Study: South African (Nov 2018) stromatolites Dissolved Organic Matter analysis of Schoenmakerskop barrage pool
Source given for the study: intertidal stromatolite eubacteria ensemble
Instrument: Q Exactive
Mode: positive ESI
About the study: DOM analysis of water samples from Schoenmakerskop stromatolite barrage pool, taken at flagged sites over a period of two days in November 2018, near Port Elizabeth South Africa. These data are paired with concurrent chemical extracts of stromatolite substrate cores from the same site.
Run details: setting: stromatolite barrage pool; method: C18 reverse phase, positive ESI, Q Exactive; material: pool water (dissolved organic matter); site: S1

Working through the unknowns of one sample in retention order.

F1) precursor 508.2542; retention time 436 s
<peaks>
<Peak mz="473.2191" intensity="100"/>
<Peak mz="491.2282" intensity="52" ion="C26H35O9+ loss of NH3"/>
<Peak mz="427.2124" intensity="49" ion="C25H31O6+ loss of CH7NO3"/>
<Peak mz="455.2002" intensity="46"/>
<Peak mz="445.2309" intensity="39" ion="C21H35NO9+•"/>
<Peak mz="145.1012" intensity="32" ion="C11H13+"/>
<Peak mz="455.2492" intensity="31"/>
<Peak mz="107.0858" intensity="30" ion="C8H11+"/>
<Peak mz="123.0802" intensity="30" ion="C8H11O+"/>
<Peak mz="95.0855" intensity="29" ion="C7H11+"/>
<Peak mz="161.0964" intensity="29" ion="C11H13O+"/>
<Peak mz="109.0647" intensity="27" ion="C7H9O+"/>
<Peak mz="508.2563" intensity="27" ion="precursor"/>
<Peak mz="135.0803" intensity="26" ion="C9H11O+"/>
</peaks>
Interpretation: Ion formula C26H38NO9+; adduct and structure open. (p = 1.00)

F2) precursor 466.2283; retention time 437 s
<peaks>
<Peak mz="155.0704" intensity="100" ion="C8H11O3+"/>
<Peak mz="431.2126" intensity="65"/>
<Peak mz="87.0442" intensity="52" ion="C4H7O2+"/>
<Peak mz="173.0809" intensity="36" ion="C8H13O4+"/>
<Peak mz="385.2036" intensity="35"/>
<Peak mz="259.1163" intensity="32"/>
<Peak mz="403.2195" intensity="32" ion="C19H33NO8+•"/>
<Peak mz="413.1949" intensity="32"/>
<Peak mz="431.1636" intensity="30"/>
<Peak mz="449.2300" intensity="27"/>
<Peak mz="449.1654" intensity="25"/>
<Peak mz="403.1648" intensity="23"/>
<Peak mz="367.1902" intensity="20"/>
<Peak mz="191.0912" intensity="18" ion="C8H15O5+"/>
</peaks>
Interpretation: Ion formula C20H36NO11+; adduct and structure open. Likely class: Carboxylic acids and derivatives. A better scan would help confirm this. (p = 0.95)

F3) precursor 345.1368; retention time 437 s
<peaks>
<Peak mz="201.0465" intensity="100" ion="C13H10Cl+"/>
<Peak mz="327.1600" intensity="12"/>
<Peak mz="166.0777" intensity="9"/>
<Peak mz="299.1646" intensity="6"/>
<Peak mz="345.1335" intensity="5" ion="precursor"/>
</peaks>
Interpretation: Tentatively De(carboxymethoxy) cetirizine acetic acid, O=C(O)CN1CCN(C(c2ccccc2)c2ccc(Cl)cc2)CC1 (C19H21ClN2O2, [M+H]+). Likely class: Benzene and substituted derivatives. (p = 0.70).
Chance of each structure for C19H21ClN2O2 [M+H]+: De(carboxymethoxy) cetirizine acetic acid, O=C(O)CN1CCN(C(c2ccccc2)c2ccc(Cl)cc2)CC1, p=70%; something else, p=30%

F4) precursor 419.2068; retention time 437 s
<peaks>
<Peak mz="419.2069" intensity="100" ion="precursor"/>
<Peak mz="401.1983" intensity="86"/>
<Peak mz="355.1908" intensity="51" ion="C22H27O4+ loss of CH2O2 + H2O"/>
<Peak mz="383.1842" intensity="41" ion="C23H27O5+ loss of 2 H2O"/>
<Peak mz="373.2019" intensity="38" ion="C22H29O5+ loss of CH2O2"/>
<Peak mz="119.0858" intensity="33" ion="C9H11+"/>
<Peak mz="401.1560" intensity="33"/>
<Peak mz="121.1011" intensity="32" ion="C9H13+"/>
<Peak mz="173.0962" intensity="31" ion="C12H13O+"/>
<Peak mz="341.1748" intensity="30" ion="C21H25O4+ loss of C2H6O3"/>
<Peak mz="154.1225" intensity="30"/>
<Peak mz="133.1013" intensity="30" ion="C10H13+"/>
<Peak mz="123.0806" intensity="28" ion="C8H11O+"/>
<Peak mz="189.0910" intensity="27" ion="C12H13O2+"/>
</peaks>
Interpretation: Ion formula C23H31O7+; adduct and structure open. (p = 1.00)

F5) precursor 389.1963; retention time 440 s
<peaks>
<Peak mz="389.1955" intensity="100" ion="precursor"/>
<Peak mz="371.1861" intensity="51" ion="C22H27O5+ loss of H2O"/>
<Peak mz="343.1908" intensity="31" ion="C21H27O4+ loss of CH2O2"/>
<Peak mz="371.1479" intensity="28"/>
<Peak mz="325.1800" intensity="24" ion="C21H25O3+ loss of CH2O2 + H2O"/>
<Peak mz="353.1750" intensity="20" ion="C22H25O4+ loss of 2 H2O"/>
<Peak mz="107.0857" intensity="15" ion="C8H11+"/>
<Peak mz="283.1695" intensity="15" ion="C19H23O2+"/>
<Peak mz="297.1849" intensity="14" ion="C20H25O2+ loss of C2H4O4"/>
<Peak mz="343.1535" intensity="14" ion="C20H23O5+ loss of C2H6O"/>
<Peak mz="269.1538" intensity="14" ion="C18H21O2+"/>
<Peak mz="311.1645" intensity="14" ion="C20H23O3+ loss of C2H6O3"/>
<Peak mz="119.0855" intensity="14" ion="C9H11+"/>
<Peak mz="95.0854" intensity="13" ion="C7H11+"/>
</peaks>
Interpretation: Ion C22H29O6+, likely [M+H]+ of C22H28O6; structure open. (p = 0.84)

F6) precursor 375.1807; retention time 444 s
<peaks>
<Peak mz="375.1800" intensity="100" ion="precursor"/>
<Peak mz="357.1697" intensity="54" ion="C21H25O5+ loss of H2O"/>
<Peak mz="329.1753" intensity="41" ion="C20H25O4+ loss of CH2O2"/>
<Peak mz="301.0536" intensity="30"/>
<Peak mz="311.1641" intensity="30" ion="C20H23O3+ loss of CH2O2 + H2O"/>
<Peak mz="357.2067" intensity="26"/>
<Peak mz="339.1595" intensity="25" ion="C21H23O4+ loss of 2 H2O"/>
<Peak mz="297.1487" intensity="23" ion="C19H21O3+ loss of C2H6O3"/>
<Peak mz="315.1594" intensity="23" ion="C19H23O4+ loss of C2H4O2"/>
<Peak mz="283.1693" intensity="21" ion="C19H23O2+ loss of C2H4O4"/>
<Peak mz="269.1537" intensity="21" ion="C18H21O2+"/>
<Peak mz="357.1320" intensity="17"/>
<Peak mz="95.0856" intensity="17" ion="C7H11+"/>
<Peak mz="107.0857" intensity="16" ion="C8H11+"/>
</peaks>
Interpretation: Ion C21H27O6+, likely [M+H]+ of C21H26O6; structure open. (p = 0.84)

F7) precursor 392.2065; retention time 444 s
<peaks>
<Peak mz="329.1746" intensity="100" ion="C20H25O4+ loss of CH5NO2"/>
<Peak mz="375.1809" intensity="73" ion="C21H27O6+ loss of NH3"/>
<Peak mz="357.1700" intensity="64" ion="C21H25O5+ loss of H2O + NH3"/>
<Peak mz="392.2089" intensity="44" ion="precursor"/>
<Peak mz="149.0233" intensity="36" ion="C8H5O3+"/>
<Peak mz="311.1634" intensity="32" ion="C20H23O3+ loss of CH7NO3"/>
<Peak mz="375.1415" intensity="24"/>
<Peak mz="283.1695" intensity="24" ion="C19H23O2+"/>
<Peak mz="339.1595" intensity="23" ion="C21H23O4+ loss of 2 H2O + NH3"/>
<Peak mz="357.1320" intensity="21"/>
<Peak mz="150.0267" intensity="19"/>
<Peak mz="374.2057" intensity="19"/>
<Peak mz="297.1489" intensity="16" ion="C19H21O3+ loss of C2H9NO3"/>
<Peak mz="357.2075" intensity="15"/>
</peaks>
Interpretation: Ion C21H30NO6+, likely [M+NH4]+ of C21H26O6; structure open. (p = 0.88)

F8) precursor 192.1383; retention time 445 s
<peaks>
<Peak mz="192.1383" intensity="100" ion="precursor"/>
<Peak mz="119.0492" intensity="73" ion="C8H7O+ loss of C4H11N"/>
<Peak mz="100.0757" intensity="16" ion="C5H10NO+ loss of C7H8"/>
<Peak mz="91.0542" intensity="3" ion="C7H7+"/>
</peaks>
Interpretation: Tentatively DEET, CCN(CC)C(=O)c1cccc(C)c1 (C12H17NO, [M+H]+). Likely class: Benzene and substituted derivatives. (p = 0.61).
Chance of each structure for C12H17NO [M+H]+: DEET, CCN(CC)C(=O)c1cccc(C)c1, p=61%; something else, p=39%

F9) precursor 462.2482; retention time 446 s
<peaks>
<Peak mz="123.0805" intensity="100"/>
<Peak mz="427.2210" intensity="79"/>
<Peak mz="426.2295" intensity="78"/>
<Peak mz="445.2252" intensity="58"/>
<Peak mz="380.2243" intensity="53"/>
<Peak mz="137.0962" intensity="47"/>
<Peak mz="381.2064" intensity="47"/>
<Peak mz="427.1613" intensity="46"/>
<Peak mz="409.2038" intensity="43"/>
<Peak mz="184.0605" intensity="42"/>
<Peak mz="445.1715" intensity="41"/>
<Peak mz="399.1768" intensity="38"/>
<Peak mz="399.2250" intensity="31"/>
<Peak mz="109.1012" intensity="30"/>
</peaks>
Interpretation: Fragments with one fitting formula: 137.0962 C9H13O+, 123.0805 C8H11O+, 109.1012 C8H13+. No formula scored well. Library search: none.

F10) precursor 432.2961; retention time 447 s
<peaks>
<Peak mz="123.0805" intensity="100" ion="C8H11O+"/>
<Peak mz="289.1799" intensity="47"/>
<Peak mz="307.1907" intensity="42"/>
<Peak mz="193.1223" intensity="30" ion="C12H17O2+"/>
<Peak mz="137.0961" intensity="17" ion="C9H13O+"/>
<Peak mz="365.2326" intensity="17" ion="C21H33O5+ loss of CH9NO2"/>
<Peak mz="151.0754" intensity="13" ion="C9H11O2+"/>
<Peak mz="339.2168" intensity="13" ion="C19H31O5+ loss of C3H11NO2"/>
<Peak mz="400.2342" intensity="12"/>
<Peak mz="153.0912" intensity="8" ion="C9H13O2+"/>
<Peak mz="177.1275" intensity="6" ion="C12H17O+"/>
<Peak mz="414.3356" intensity="6"/>
<Peak mz="415.2223" intensity="6"/>
<Peak mz="175.1117" intensity="5" ion="C12H15O+"/>
</peaks>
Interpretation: Ion C22H42NO7+, likely [M+NH4]+ of C22H38O7; structure open. (p = 0.81).
Chance of each structure for C22H38O7 [M+NH4]+: CCC1OC(=O)C(C)C(=O)C(C)CC(C)(OC)CC(C)C(=O)C(C)C(O)C1(C)O, p=10%; COC1C(C)CC2(CO2)C(=O)C(C)C(O)C(C)C(C)OC(=O)C(C)C(OC)C1C, p=5%; CCC1OC(=O)C(C)C(O)C(C)C2OC3(OC1(C)C(O)C3C)C(C)CC2(C)OC, p=4%; something else, p=81%

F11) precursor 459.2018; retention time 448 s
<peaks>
<Peak mz="459.2011" intensity="100" ion="precursor"/>
<Peak mz="441.1877" intensity="87"/>
<Peak mz="395.1829" intensity="32"/>
<Peak mz="387.2360" intensity="32"/>
<Peak mz="413.1931" intensity="30"/>
<Peak mz="325.1437" intensity="25" ion="C20H21O4+"/>
<Peak mz="367.1908" intensity="20" ion="C23H27O4+ loss of C2H4O4"/>
<Peak mz="423.1741" intensity="19"/>
<Peak mz="343.1544" intensity="14" ion="C20H23O5+"/>
<Peak mz="161.0963" intensity="13" ion="C11H13O+"/>
<Peak mz="123.0805" intensity="12" ion="C8H11O+"/>
<Peak mz="107.0856" intensity="12" ion="C8H11+"/>
<Peak mz="99.0443" intensity="11" ion="C5H7O2+"/>
<Peak mz="279.1381" intensity="11" ion="C19H19O2+"/>
</peaks>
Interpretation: Tentative composition C25H31O8+. (p = 0.82)

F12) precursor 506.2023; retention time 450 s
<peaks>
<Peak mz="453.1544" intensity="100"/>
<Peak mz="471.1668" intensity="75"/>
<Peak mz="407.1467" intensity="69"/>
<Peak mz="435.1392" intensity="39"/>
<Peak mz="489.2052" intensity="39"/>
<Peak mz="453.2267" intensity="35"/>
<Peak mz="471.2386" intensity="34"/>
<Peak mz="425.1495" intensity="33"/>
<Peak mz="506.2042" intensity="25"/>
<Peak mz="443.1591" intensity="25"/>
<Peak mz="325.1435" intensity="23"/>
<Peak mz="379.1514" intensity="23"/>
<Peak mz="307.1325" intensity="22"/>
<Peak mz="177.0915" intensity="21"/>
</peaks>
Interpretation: No formula scored well. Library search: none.

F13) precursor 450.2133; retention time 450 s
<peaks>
<Peak mz="207.0918" intensity="100" ion="C14H11N2+"/>
<Peak mz="235.0980" intensity="79" ion="C14H11N4+"/>
<Peak mz="305.1285" intensity="30" ion="C19H17N2O2+"/>
<Peak mz="180.0809" intensity="22" ion="C13H10N+"/>
<Peak mz="190.0651" intensity="22" ion="C14H8N+"/>
<Peak mz="306.1714" intensity="17" ion="C18H20N5+"/>
<Peak mz="206.0840" intensity="12" ion="C14H10N2+•"/>
<Peak mz="99.0441" intensity="10" ion="C5H7O2+"/>
<Peak mz="415.2209" intensity="7"/>
<Peak mz="287.1180" intensity="6" ion="C19H15N2O+"/>
<Peak mz="433.1745" intensity="5"/>
<Peak mz="415.1725" intensity="5"/>
<Peak mz="178.0775" intensity="5"/>
<Peak mz="352.1782" intensity="4"/>
</peaks>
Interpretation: Ion C24H28N5O4+, likely [M+H]+ of C24H27N5O4; structure open. (p = 0.83).
Chance of each structure for C24H27N5O4 [M+H]+: CC(=O)CCC(=O)N(Cc1ccc(-c2ccccc2-c2nn[nH]n2)cc1)C(C(=O)O)C(C)C, p=47%; something else, p=53%

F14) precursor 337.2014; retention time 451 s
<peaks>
<Peak mz="319.2263" intensity="100"/>
<Peak mz="337.1983" intensity="68" ion="precursor"/>
<Peak mz="235.1329" intensity="51" ion="C14H19O3+"/>
<Peak mz="151.0754" intensity="31" ion="C9H11O2+"/>
<Peak mz="97.0285" intensity="16" ion="C5H5O2+"/>
<Peak mz="231.1381" intensity="12" ion="C15H19O2+"/>
<Peak mz="189.1276" intensity="12" ion="C13H17O+"/>
<Peak mz="319.1904" intensity="12" ion="C19H27O4+ loss of H2O"/>
<Peak mz="207.1380" intensity="12" ion="C13H19O2+"/>
<Peak mz="119.0856" intensity="11" ion="C9H11+"/>
<Peak mz="95.0856" intensity="11" ion="C7H11+"/>
<Peak mz="107.0857" intensity="10" ion="C8H11+"/>
<Peak mz="173.1323" intensity="10" ion="C13H17+"/>
<Peak mz="133.1014" intensity="10" ion="C10H13+"/>
</peaks>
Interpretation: Ion formula C19H29O5+; adduct and structure open. (p = 0.98)

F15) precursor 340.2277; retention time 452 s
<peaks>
<Peak mz="340.2274" intensity="100" ion="precursor"/>
<Peak mz="182.0601" intensity="75" ion="C12H8NO+"/>
<Peak mz="305.1750" intensity="67"/>
<Peak mz="266.1906" intensity="55" ion="C19H24N+ loss of C3H6O2"/>
<Peak mz="323.1855" intensity="52"/>
<Peak mz="143.0856" intensity="44" ion="C11H11+"/>
<Peak mz="322.1445" intensity="40"/>
<Peak mz="287.1643" intensity="34"/>
<Peak mz="305.1383" intensity="33"/>
<Peak mz="259.1695" intensity="33" ion="C17H23O2+ loss of C5H7N"/>
<Peak mz="323.1490" intensity="31"/>
<Peak mz="228.0657" intensity="24"/>
<Peak mz="277.1795" intensity="24"/>
<Peak mz="91.0542" intensity="23" ion="C7H7+"/>
</peaks>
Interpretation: Tentative composition C22H30NO2+. This spectrum alone may not be enough to confirm it. (p = 0.50)

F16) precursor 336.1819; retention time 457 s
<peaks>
<Peak mz="207.0918" intensity="100" ion="C14H11N2+"/>
<Peak mz="235.0980" intensity="52" ion="C14H11N4+ from *Cc1ccc(-c2ccccc2-c2nn[nH]n2)cc1"/>
<Peak mz="180.0808" intensity="13" ion="C13H10N+"/>
<Peak mz="190.0652" intensity="8" ion="C14H8N+"/>
<Peak mz="206.0840" intensity="8"/>
<Peak mz="195.0917" intensity="4" ion="C13H11N2+"/>
</peaks>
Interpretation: Likely N-[[4-[2-(2H-tetrazol-5-yl)phenyl]phenyl]methyl]pentanamide, CCCCC(=O)NCc1ccc(-c2ccccc2-c2nn[nH]n2)cc1 (C19H21N5O, [M+H]+). Likely class: Benzene and substituted derivatives. (p = 0.74).
Chance of each structure for C19H21N5O [M+H]+: N-[[4-[2-(2H-tetrazol-5-yl)phenyl]phenyl]methyl]pentanamide, CCCCC(=O)NCc1ccc(-c2ccccc2-c2nn[nH]n2)cc1, p=74%; something else, p=26%

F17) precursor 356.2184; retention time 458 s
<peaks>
<Peak mz="307.1653" intensity="100" ion="C16H23N2O4+ loss of CH7NO"/>
<Peak mz="137.1325" intensity="78" ion="C10H17+"/>
<Peak mz="222.1489" intensity="32" ion="C13H20NO2+"/>
<Peak mz="81.0700" intensity="8" ion="C6H9+"/>
<Peak mz="95.0855" intensity="7" ion="C7H11+"/>
<Peak mz="86.0238" intensity="5" ion="C3H4NO2+"/>
<Peak mz="321.1711" intensity="4"/>
</peaks>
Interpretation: Tentative composition C17H30N3O5+. This spectrum alone may not be enough to confirm it. (p = 0.60).
Chance of each structure for C17H29N3O5 [M+H]+: N(alpha)-acetyl-N(tele)-(1,4-dihydroxynonan-3-yl)-histidine, CCCCCC(O)C(CCO)n1cnc(CC(NC(C)=O)C(=O)O)c1, p=30%; something else, p=70%

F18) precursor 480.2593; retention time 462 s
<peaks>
<Peak mz="445.2311" intensity="100"/>
<Peak mz="399.2226" intensity="66"/>
<Peak mz="427.2128" intensity="62" ion="C25H31O6+ loss of 2 H2O + NH3"/>
<Peak mz="417.1826" intensity="57"/>
<Peak mz="445.1796" intensity="56"/>
<Peak mz="463.1843" intensity="50"/>
<Peak mz="399.1693" intensity="40"/>
<Peak mz="417.2301" intensity="37"/>
<Peak mz="463.2383" intensity="35"/>
<Peak mz="161.0963" intensity="33" ion="C11H13O+"/>
<Peak mz="149.0961" intensity="32" ion="C10H13O+"/>
<Peak mz="121.1013" intensity="31" ion="C9H13+"/>
<Peak mz="123.0806" intensity="31" ion="C8H11O+"/>
<Peak mz="381.2071" intensity="31" ion="C24H29O4+ loss of CH9NO4"/>
</peaks>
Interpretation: Ion C25H38NO8+, likely [M+NH4]+ of C25H34O8; structure open. (p = 0.95)

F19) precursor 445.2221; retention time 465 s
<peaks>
<Peak mz="427.2144" intensity="100"/>
<Peak mz="381.2065" intensity="60" ion="C24H29O4+ loss of CH2O2 + H2O"/>
<Peak mz="217.1222" intensity="57" ion="C14H17O2+"/>
<Peak mz="95.0855" intensity="50" ion="C7H11+"/>
<Peak mz="107.0857" intensity="48" ion="C8H11+"/>
<Peak mz="123.0804" intensity="47" ion="C8H11O+"/>
<Peak mz="409.1980" intensity="47"/>
<Peak mz="161.0960" intensity="46" ion="C11H13O+"/>
<Peak mz="157.1014" intensity="42" ion="C12H13+"/>
<Peak mz="173.0960" intensity="42" ion="C12H13O+"/>
<Peak mz="175.1121" intensity="42" ion="C12H15O+"/>
<Peak mz="119.0857" intensity="41" ion="C9H11+"/>
<Peak mz="149.0961" intensity="40" ion="C10H13O+"/>
<Peak mz="135.0804" intensity="40" ion="C9H11O+"/>
</peaks>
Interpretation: Tentative composition C25H33O7+. (p = 0.90)

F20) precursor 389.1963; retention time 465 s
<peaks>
<Peak mz="389.1953" intensity="100" ion="precursor"/>
<Peak mz="308.1682" intensity="60"/>
<Peak mz="371.1855" intensity="50" ion="C22H27O5+ loss of H2O"/>
<Peak mz="325.1798" intensity="28" ion="C21H25O3+ loss of CH2O2 + H2O"/>
<Peak mz="343.1907" intensity="27" ion="C21H27O4+ loss of CH2O2"/>
<Peak mz="209.0265" intensity="22"/>
<Peak mz="223.1507" intensity="20"/>
<Peak mz="353.1750" intensity="19" ion="C22H25O4+ loss of 2 H2O"/>
<Peak mz="283.1694" intensity="18" ion="C19H23O2+"/>
<Peak mz="307.1679" intensity="17"/>
<Peak mz="137.1324" intensity="17" ion="C10H17+"/>
<Peak mz="138.1359" intensity="16"/>
<Peak mz="371.1457" intensity="16"/>
<Peak mz="95.0855" intensity="15" ion="C7H11+"/>
</peaks>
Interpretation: Ion C22H29O6+, likely [M+H]+ of C22H28O6; structure open. (p = 0.73)

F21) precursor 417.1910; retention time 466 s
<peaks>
<Peak mz="417.1902" intensity="100" ion="precursor"/>
<Peak mz="399.1750" intensity="47"/>
<Peak mz="399.2260" intensity="44"/>
<Peak mz="381.2097" intensity="29"/>
<Peak mz="353.2120" intensity="29"/>
<Peak mz="371.1853" intensity="28" ion="C22H27O5+ loss of CH2O2"/>
<Peak mz="353.1745" intensity="28" ion="C22H25O4+ loss of CH2O2 + H2O"/>
<Peak mz="107.0858" intensity="26" ion="C8H11+"/>
<Peak mz="145.1014" intensity="24" ion="C11H13+"/>
<Peak mz="109.0652" intensity="23" ion="C7H9O+"/>
<Peak mz="95.0857" intensity="22" ion="C7H11+"/>
<Peak mz="123.0803" intensity="22" ion="C8H11O+"/>
<Peak mz="187.1115" intensity="21" ion="C13H15O+"/>
<Peak mz="173.0964" intensity="21" ion="C12H13O+"/>
</peaks>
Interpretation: Ion formula C23H29O7+; adduct and structure open. (p = 0.99)

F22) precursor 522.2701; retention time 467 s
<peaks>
<Peak mz="487.2360" intensity="100"/>
<Peak mz="469.2180" intensity="47"/>
<Peak mz="505.2421" intensity="42" ion="C27H37O9+ loss of NH3"/>
<Peak mz="107.0857" intensity="29" ion="C8H11+"/>
<Peak mz="459.2461" intensity="28" ion="C22H37NO9+•"/>
<Peak mz="145.1013" intensity="27" ion="C11H13+"/>
<Peak mz="441.2290" intensity="27"/>
<Peak mz="121.1013" intensity="25" ion="C9H13+"/>
<Peak mz="119.0856" intensity="24" ion="C9H11+"/>
<Peak mz="159.1168" intensity="24" ion="C12H15+"/>
<Peak mz="123.0804" intensity="22" ion="C8H11O+"/>
<Peak mz="133.1011" intensity="21" ion="C10H13+"/>
<Peak mz="95.0857" intensity="21" ion="C7H11+"/>
<Peak mz="109.0648" intensity="21" ion="C7H9O+"/>
</peaks>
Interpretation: Ion formula C27H40NO9+; adduct and structure open. (p = 0.98)

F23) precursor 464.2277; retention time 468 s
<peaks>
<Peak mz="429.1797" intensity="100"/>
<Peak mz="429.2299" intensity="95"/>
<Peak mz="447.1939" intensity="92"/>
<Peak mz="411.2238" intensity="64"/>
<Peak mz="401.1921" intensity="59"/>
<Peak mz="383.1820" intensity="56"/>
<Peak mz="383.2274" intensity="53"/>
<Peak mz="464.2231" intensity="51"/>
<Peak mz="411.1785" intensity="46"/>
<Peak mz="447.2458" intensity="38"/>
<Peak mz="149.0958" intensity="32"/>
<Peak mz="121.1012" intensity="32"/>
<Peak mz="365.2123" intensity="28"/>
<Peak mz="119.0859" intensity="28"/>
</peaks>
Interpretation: Fragments with one fitting formula: 149.0958 C10H13O+, 121.1012 C9H13+, 119.0859 C9H11+. No formula scored well. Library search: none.

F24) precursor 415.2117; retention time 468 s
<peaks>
<Peak mz="415.2127" intensity="100" ion="precursor"/>
<Peak mz="397.2028" intensity="59"/>
<Peak mz="351.1961" intensity="36" ion="C23H27O3+ loss of CH2O2 + H2O"/>
<Peak mz="397.1537" intensity="31"/>
<Peak mz="95.0855" intensity="30" ion="C7H11+"/>
<Peak mz="369.2086" intensity="29"/>
<Peak mz="369.1668" intensity="28"/>
<Peak mz="107.0857" intensity="25" ion="C8H11+"/>
<Peak mz="351.1595" intensity="24" ion="C22H23O4+ loss of C2H8O2"/>
<Peak mz="379.1927" intensity="24"/>
<Peak mz="121.1009" intensity="23" ion="C9H13+"/>
<Peak mz="397.2408" intensity="23"/>
<Peak mz="149.0962" intensity="23" ion="C10H13O+"/>
<Peak mz="133.1011" intensity="22" ion="C10H13+"/>
</peaks>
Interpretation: Ion C24H31O6+, likely [M+H]+ of C24H30O6; structure open. (p = 0.72).
Chance of each structure for C24H30O6 [M+H]+: CC(=O)C1CC(=O)C2(C)C1(C)CC(=O)C13OC21C(=O)CC1C(C)(C)C(=O)CCC13C, p=7%; Applanone C, CC(=O)C1=CC(O)C2(C)C1(C)C(=O)C=C1C3(C)CCC(=O)C(C)(C)C3CC(=O)C12O, p=3%; something else, p=90%

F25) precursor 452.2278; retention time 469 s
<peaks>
<Peak mz="417.1871" intensity="100"/>
<Peak mz="435.1969" intensity="59"/>
<Peak mz="371.1848" intensity="48" ion="C22H27O5+ loss of CH7NO3"/>
<Peak mz="389.1961" intensity="43" ion="C22H29O6+ loss of CH5NO2"/>
<Peak mz="399.1721" intensity="43"/>
<Peak mz="135.0806" intensity="41" ion="C9H11O+"/>
<Peak mz="399.2253" intensity="39" ion="C20H33NO7+•"/>
<Peak mz="417.2308" intensity="31"/>
<Peak mz="357.1694" intensity="29" ion="C21H25O5+ loss of C2H9NO3"/>
<Peak mz="311.1638" intensity="28" ion="C20H23O3+"/>
<Peak mz="452.2239" intensity="26" ion="precursor"/>
<Peak mz="353.1741" intensity="25" ion="C22H25O4+ loss of CH9NO4"/>
<Peak mz="133.1012" intensity="25" ion="C10H13+"/>
<Peak mz="371.2238" intensity="24"/>
</peaks>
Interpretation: Ion formula C23H34NO8+; adduct and structure open. (p = 1.00)

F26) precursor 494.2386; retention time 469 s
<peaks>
<Peak mz="459.1904" intensity="100"/>
<Peak mz="192.1382" intensity="71" ion="C12H18NO+"/>
<Peak mz="459.2432" intensity="64"/>
<Peak mz="477.2032" intensity="60"/>
<Peak mz="413.1873" intensity="59"/>
<Peak mz="431.2019" intensity="51"/>
<Peak mz="441.2328" intensity="50"/>
<Peak mz="494.2437" intensity="46" ion="precursor"/>
<Peak mz="109.0649" intensity="45" ion="C7H9O+"/>
<Peak mz="121.1012" intensity="45" ion="C9H13+"/>
<Peak mz="107.0854" intensity="44" ion="C8H11+"/>
<Peak mz="171.1165" intensity="44" ion="C13H15+"/>
<Peak mz="123.0804" intensity="43" ion="C8H11O+"/>
<Peak mz="175.1122" intensity="43" ion="C12H15O+"/>
</peaks>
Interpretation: Ion formula C25H36NO9+; adduct and structure open. (p = 0.99)

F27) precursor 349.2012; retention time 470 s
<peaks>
<Peak mz="349.2014" intensity="100" ion="precursor"/>
<Peak mz="285.1862" intensity="59"/>
<Peak mz="331.1918" intensity="52"/>
<Peak mz="191.0702" intensity="50" ion="C11H11O3+"/>
<Peak mz="229.1591" intensity="42" ion="C16H21O+"/>
<Peak mz="253.1589" intensity="41" ion="C18H21O+ loss of C2H8O4"/>
<Peak mz="313.1813" intensity="41"/>
<Peak mz="331.1547" intensity="35"/>
<Peak mz="271.1704" intensity="34"/>
<Peak mz="211.1483" intensity="33" ion="C16H19+"/>
<Peak mz="185.1326" intensity="33" ion="C14H17+"/>
<Peak mz="171.1169" intensity="30" ion="C13H15+"/>
<Peak mz="303.1967" intensity="29"/>
<Peak mz="225.1637" intensity="27" ion="C17H21+"/>
</peaks>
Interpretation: Ion C20H29O5+, likely [M+H]+ of C20H28O5; structure open. (p = 0.84)

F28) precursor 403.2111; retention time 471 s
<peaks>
<Peak mz="403.2121" intensity="100" ion="precursor"/>
<Peak mz="385.2042" intensity="61"/>
<Peak mz="339.1587" intensity="48" ion="C21H23O4+ loss of C2H8O2"/>
<Peak mz="357.2068" intensity="39" ion="C22H29O4+ loss of CH2O2"/>
<Peak mz="385.1560" intensity="33"/>
<Peak mz="311.1644" intensity="27" ion="C20H23O3+ loss of C3H8O3"/>
<Peak mz="367.1913" intensity="27" ion="C23H27O4+ loss of 2 H2O"/>
<Peak mz="107.0856" intensity="25" ion="C8H11+"/>
<Peak mz="339.1961" intensity="25" ion="C22H27O3+ loss of CH2O2 + H2O"/>
<Peak mz="135.0802" intensity="25" ion="C9H11O+"/>
<Peak mz="297.1485" intensity="24" ion="C19H21O3+"/>
<Peak mz="123.0804" intensity="22" ion="C8H11O+"/>
<Peak mz="367.1526" intensity="22"/>
<Peak mz="357.1689" intensity="21" ion="C21H25O5+ loss of C2H6O"/>
</peaks>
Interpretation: Tentative composition C23H31O6+. (p = 0.84).
Chance of each structure: CC12CCC3C(CCC4(O)CC(=O)CCC34C=O)C1(O)CCC2C1=CC(=O)OC1 as [M+H]+, p=7%; CC12CCC3C(CCC4(O)CC(O)CCC34C(=O)O)C1(O)CCC2C1=CC(=O)OC1 as [M+H-H2O]+, p=4%; something else, p=89%

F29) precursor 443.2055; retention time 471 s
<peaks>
<Peak mz="443.2046" intensity="100" ion="precursor"/>
<Peak mz="383.1481" intensity="48" ion="C22H23O6+ loss of C3H8O"/>
<Peak mz="425.1896" intensity="37"/>
<Peak mz="425.2351" intensity="34"/>
<Peak mz="397.1976" intensity="31"/>
<Peak mz="173.0961" intensity="28" ion="C12H13O+"/>
<Peak mz="145.1014" intensity="26" ion="C11H13+"/>
<Peak mz="149.0960" intensity="24" ion="C10H13O+"/>
<Peak mz="123.0802" intensity="24" ion="C8H11O+"/>
<Peak mz="95.0856" intensity="24" ion="C7H11+"/>
<Peak mz="351.1239" intensity="23"/>
<Peak mz="119.0858" intensity="23" ion="C9H11+"/>
<Peak mz="107.0854" intensity="23" ion="C8H11+"/>
<Peak mz="135.0802" intensity="23" ion="C9H11O+"/>
</peaks>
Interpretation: Ion C25H31O7+, likely [M+H]+ of C25H30O7; structure open. A better scan would help confirm this. (p = 0.71)
